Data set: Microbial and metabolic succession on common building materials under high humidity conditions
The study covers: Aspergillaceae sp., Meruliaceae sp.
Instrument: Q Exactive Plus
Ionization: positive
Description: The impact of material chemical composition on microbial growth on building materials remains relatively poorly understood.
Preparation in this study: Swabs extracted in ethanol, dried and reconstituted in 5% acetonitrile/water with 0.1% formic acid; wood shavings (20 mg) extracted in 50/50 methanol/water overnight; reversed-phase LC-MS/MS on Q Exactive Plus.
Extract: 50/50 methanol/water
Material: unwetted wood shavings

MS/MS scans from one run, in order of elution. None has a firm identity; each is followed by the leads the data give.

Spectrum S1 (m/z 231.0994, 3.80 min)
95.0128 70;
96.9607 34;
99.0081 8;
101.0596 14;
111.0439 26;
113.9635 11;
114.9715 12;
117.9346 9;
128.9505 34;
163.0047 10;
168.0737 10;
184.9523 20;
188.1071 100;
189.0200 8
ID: Ion formula probably C9H20KO4+. Another ion of the same compound would help confirm this. Much of the strong signal is not assigned to this ion.

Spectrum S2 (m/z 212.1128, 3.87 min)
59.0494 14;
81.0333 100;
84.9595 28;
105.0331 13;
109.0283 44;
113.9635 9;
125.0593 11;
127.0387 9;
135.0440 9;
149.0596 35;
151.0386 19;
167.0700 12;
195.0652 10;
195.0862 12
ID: Likely Quebrachitol, COC1C(O)C(O)C(O)C(O)C1O or a close isomer (C7H14O6, [M+NH4]+). (p = 0.73).
Peaks: 59.0494 = C3H7O+ | 81.0333 = C5H5O+ | 105.0331 = C7H5O+ | 109.0283 = C6H5O2+ | 127.0387 = C6H7O3+ (CH11NO3 lost) | 195.0862 = C7H15O6+ (NH3 lost)
Possible structures for C7H14O6 [M+NH4]+ (probability): Quebrachitol, COC1C(O)C(O)C(O)C(O)C1O 0.36 | 5-(hydroperoxymethyl)cyclohexane-1,2,3,5-tetrol, OOCC1(O)CC(O)C(O)C(O)C1 0.06 | not listed 0.58

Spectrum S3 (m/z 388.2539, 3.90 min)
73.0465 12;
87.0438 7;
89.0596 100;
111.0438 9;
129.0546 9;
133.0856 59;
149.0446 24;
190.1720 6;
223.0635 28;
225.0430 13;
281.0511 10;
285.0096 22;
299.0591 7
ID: Likely Octaethylene glycol, OCCOCCOCCOCCOCCOCCOCCOCCO (C16H34O9, [M+NH4]+). (p = 0.72).
Peaks: 87.0438 = C4H7O2+ | 89.0596 = C4H9O2+ (piece *CCOCCO) | 111.0438 = C6H7O2+ | 129.0546 = C6H9O3+ | 133.0856 = C6H13O3+ (piece *CCOCCOCCO) | 149.0446 = C5H9O5+
Possible structures for C16H34O9 [M+NH4]+ (probability): Octaethylene glycol, OCCOCCOCCOCCOCCOCCOCCOCCO 0.72 | not listed 0.28

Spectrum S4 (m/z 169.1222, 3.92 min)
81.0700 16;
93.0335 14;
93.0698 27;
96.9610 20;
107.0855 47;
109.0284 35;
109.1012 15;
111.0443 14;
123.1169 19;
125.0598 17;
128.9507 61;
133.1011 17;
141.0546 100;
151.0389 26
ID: Ion C10H17O2+, likely [M+H]+ of C10H16O2; structure open.

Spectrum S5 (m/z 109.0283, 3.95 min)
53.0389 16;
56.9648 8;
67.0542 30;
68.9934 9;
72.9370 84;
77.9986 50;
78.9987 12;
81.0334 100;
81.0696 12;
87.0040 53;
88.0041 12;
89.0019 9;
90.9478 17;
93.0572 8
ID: The ion is C6H5O2+. Much of the strong signal is not assigned to this ion.

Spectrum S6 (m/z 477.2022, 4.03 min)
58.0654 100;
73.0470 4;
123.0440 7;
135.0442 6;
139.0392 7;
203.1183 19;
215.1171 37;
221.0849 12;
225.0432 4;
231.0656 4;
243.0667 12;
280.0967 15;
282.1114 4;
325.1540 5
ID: Ion C27H29N2O6+, likely [M+H]+ of C27H28N2O6; structure open. (p = 0.85).
Peaks: 58.0654 = C3H8N+ | 123.0440 = C7H7O2+ | 135.0442 = C8H7O2+ | 139.0392 = C7H7O3+ | 203.1183 = C12H15N2O+ | 215.1171 = C13H15N2O+ | 243.0667 = C17H9NO+• | 280.0967 = C17H14NO3+ | 282.1114 = C17H16NO3+ | 325.1540 = C19H21N2O3+

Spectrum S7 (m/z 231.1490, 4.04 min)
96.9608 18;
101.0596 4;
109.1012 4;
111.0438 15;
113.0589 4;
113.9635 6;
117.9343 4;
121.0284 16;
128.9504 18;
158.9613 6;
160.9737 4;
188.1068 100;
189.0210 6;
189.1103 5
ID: Ion formula probably C14H19N2O+. (p = 0.65).
Peaks: 188.1068 = C12H14NO+ (C2H5N lost)

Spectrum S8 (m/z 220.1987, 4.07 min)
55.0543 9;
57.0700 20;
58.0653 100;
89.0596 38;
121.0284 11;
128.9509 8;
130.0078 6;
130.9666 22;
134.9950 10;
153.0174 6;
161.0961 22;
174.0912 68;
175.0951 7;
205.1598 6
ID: Ion formula probably C12H27O3+. What was isolated is the M+1 isotope of that ion.

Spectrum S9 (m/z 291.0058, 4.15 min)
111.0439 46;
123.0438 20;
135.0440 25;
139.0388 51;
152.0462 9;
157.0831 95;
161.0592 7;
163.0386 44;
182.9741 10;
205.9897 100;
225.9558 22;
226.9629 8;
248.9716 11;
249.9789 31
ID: No annotation.

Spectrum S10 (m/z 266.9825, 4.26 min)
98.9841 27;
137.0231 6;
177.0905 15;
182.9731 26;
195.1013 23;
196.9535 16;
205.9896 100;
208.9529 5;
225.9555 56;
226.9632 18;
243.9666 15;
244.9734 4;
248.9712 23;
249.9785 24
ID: Likely inorganic or metal-containing ion. (p = 0.80)

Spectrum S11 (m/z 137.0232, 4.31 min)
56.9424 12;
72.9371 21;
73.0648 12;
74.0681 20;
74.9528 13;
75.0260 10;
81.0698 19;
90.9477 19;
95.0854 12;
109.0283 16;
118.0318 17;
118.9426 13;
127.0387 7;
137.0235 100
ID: Ion formula probably C7H5O3+.

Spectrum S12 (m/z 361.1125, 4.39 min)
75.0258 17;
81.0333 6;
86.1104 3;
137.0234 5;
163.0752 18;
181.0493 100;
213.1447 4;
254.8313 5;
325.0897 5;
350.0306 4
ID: Neutral losses: C6H12O6 to 181.0493. By mass alone: 81.0333 C5H5O+.

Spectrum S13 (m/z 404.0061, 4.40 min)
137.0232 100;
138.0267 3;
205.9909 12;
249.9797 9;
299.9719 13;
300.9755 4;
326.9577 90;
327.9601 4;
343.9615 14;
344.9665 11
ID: Likely inorganic or metal-containing ion. (p = 0.80)

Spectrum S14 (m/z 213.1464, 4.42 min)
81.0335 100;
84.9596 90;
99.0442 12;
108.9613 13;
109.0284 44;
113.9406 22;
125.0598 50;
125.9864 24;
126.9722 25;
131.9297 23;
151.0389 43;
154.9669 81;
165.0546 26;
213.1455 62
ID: Ion formula probably C10H22NaO3+. Another ion of the same compound would help confirm this. Much of the strong signal is not assigned to this ion.

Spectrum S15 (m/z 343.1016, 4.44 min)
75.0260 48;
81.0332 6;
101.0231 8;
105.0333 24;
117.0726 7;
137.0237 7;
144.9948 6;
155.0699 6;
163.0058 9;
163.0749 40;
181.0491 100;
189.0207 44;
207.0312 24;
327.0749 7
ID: Ion formula probably C15H19O9+. This spectrum alone may not be enough to confirm it. (p = 0.68).
Peaks: 81.0332 = C5H5O+ | 101.0231 = C4H5O3+ | 105.0333 = C7H5O+ | 137.0237 = C7H5O3+ | 155.0699 = C8H11O3+ | 163.0749 = C10H11O2+ | 181.0491 = C9H9O4+
Possible structures (probability): COc1cc(C(=O)OCC2OC(O)C(O)C(O)C2O)cc(OC)c1O as [M+H-H2O]+ 0.30 | COc1cc2cc(OC)c1OC1OC(COC2=O)C(O)C(O)C1O as [M+H]+ 0.03 | COc1cc(C(=O)OC2C(O)OC(CO)C(O)C2O)cc(OC)c1O as [M+H-H2O]+ 0.03 | not listed 0.64

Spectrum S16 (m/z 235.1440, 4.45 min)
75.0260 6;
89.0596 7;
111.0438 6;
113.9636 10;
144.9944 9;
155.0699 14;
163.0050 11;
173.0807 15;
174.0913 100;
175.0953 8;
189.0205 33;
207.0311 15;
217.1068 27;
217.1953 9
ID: Ion formula probably C13H19N2O2+. Much of the strong signal is not assigned to this ion.

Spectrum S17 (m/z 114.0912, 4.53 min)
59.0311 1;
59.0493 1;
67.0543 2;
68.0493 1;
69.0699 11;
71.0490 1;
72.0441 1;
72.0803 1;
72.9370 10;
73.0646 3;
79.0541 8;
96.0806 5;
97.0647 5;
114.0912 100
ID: Tentatively Caprolactam, OC1=NCCCCC1 (C6H11NO, [M+H]+). (p = 0.65).
Peaks: 59.0493 = C3H7O+ (C3H5N lost) | 67.0543 = C5H7+ (CH5NO lost) | 68.0493 = C4H6N+ (C2H6O lost) | 69.0699 = C5H9+ (CH3NO lost) | 71.0490 = C4H7O+ (C2H5N lost) | 72.0441 = C3H6NO+ (C3H6 lost) | 72.0803 = C4H10N+ (C2H2O lost) | 73.0646 = C4H9O+ (C2H3N lost) | 79.0541 = C6H7+ (H2O + NH3 lost) | 96.0806 = C6H10N+ (H2O lost) | 97.0647 = C6H9O+ (NH3 lost) | 114.0912 = precursor
Possible structures (probability): Caprolactam, OC1=NCCCCC1 as [M+H]+ 0.65 | Aminocaproic acid, NCCCCCC(=O)O as [M+H-H2O]+ 0.04 | not listed 0.31

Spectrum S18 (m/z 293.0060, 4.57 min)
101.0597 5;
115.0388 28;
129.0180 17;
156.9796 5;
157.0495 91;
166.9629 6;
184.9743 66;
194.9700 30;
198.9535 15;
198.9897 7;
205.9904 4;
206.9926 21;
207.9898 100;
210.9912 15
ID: By mass alone: 157.0495 C7H9O4+, 115.0388 C5H7O3+.

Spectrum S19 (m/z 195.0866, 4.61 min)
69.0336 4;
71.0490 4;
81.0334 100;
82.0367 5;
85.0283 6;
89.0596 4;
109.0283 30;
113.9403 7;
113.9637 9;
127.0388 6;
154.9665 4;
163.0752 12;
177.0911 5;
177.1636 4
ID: Tentatively Quebrachitol, COC1C(O)C(O)C(O)C(O)C1O or a related isomer (C7H14O6, [M+H]+). (p = 0.50).
Peaks: 71.0490 = C4H7O+ | 81.0334 = C5H5O+ | 85.0283 = C4H5O2+ | 89.0596 = C4H9O2+ | 109.0283 = C6H5O2+ (CH10O4 lost) | 127.0388 = C6H7O3+ (CH8O3 lost)
Possible structures for C7H14O6 [M+H]+ (probability): Quebrachitol, COC1C(O)C(O)C(O)C(O)C1O 0.21 | not listed 0.79

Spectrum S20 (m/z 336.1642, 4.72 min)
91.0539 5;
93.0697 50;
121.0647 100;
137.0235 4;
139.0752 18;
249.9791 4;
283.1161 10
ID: Candidate ion formulas, none certain: C14H26NO8+ (90% of fragment height). Under C14H26NO8+: fragments: 283.1161 C14H19O6+, 139.0752 C8H11O2+, 121.0647 C8H9O+, 93.0697 C7H9+, 91.0539 C7H7+.

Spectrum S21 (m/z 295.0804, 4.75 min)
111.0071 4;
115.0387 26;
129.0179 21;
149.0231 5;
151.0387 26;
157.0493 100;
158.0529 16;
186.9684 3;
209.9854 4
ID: Ion formula probably C14H15O7+. (p = 0.89).
Peaks: 111.0071 = C5H3O3+ | 115.0387 = C5H7O3+ | 129.0179 = C5H5O4+ | 149.0231 = C8H5O3+ | 151.0387 = C8H7O3+ | 157.0493 = C7H9O4+

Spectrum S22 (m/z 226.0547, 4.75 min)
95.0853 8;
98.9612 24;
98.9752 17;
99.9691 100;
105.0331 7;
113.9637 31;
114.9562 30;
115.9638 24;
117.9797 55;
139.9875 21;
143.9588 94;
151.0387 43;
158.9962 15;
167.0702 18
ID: By mass alone: 95.0853 C7H11+.

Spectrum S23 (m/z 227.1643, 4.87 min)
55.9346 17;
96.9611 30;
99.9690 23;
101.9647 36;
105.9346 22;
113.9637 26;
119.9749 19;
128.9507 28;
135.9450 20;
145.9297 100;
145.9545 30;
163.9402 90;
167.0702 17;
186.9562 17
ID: Likely inorganic or metal-containing ion. (p = 0.80)

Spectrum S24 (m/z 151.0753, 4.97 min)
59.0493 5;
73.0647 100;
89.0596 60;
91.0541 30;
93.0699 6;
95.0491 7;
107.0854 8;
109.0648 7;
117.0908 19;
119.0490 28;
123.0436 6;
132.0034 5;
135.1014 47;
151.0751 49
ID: The ion is C9H11O2+.

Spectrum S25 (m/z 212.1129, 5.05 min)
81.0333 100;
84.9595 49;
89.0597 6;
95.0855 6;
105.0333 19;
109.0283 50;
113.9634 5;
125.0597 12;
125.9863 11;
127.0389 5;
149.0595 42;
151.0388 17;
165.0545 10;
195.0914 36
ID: Likely Quebrachitol, COC1C(O)C(O)C(O)C(O)C1O or a close isomer (C7H14O6, [M+NH4]+).

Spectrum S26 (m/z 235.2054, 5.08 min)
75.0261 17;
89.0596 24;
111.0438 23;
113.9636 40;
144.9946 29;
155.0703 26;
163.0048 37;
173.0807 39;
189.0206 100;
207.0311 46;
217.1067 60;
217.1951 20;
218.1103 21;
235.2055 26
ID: Ion formula probably C16H27O+. This spectrum alone may not be enough to confirm it. Much of the strong signal is not assigned to this ion.

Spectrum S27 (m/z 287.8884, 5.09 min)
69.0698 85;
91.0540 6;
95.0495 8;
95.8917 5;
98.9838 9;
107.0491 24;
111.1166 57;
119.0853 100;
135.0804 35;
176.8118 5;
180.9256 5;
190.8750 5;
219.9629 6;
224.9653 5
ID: By mass alone: 69.0698 C5H9+.

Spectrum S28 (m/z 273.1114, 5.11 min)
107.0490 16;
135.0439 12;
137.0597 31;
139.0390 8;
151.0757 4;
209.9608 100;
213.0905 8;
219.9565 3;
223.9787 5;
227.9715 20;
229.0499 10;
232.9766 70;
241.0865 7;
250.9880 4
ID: Ion C16H17O4+, likely [M+H]+ of C16H16O4; structure open. Much of the strong signal is not assigned to this ion.

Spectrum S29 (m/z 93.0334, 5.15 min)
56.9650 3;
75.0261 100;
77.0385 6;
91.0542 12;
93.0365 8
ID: The ion is C6H5O+. Another ion of the same compound would help confirm this.
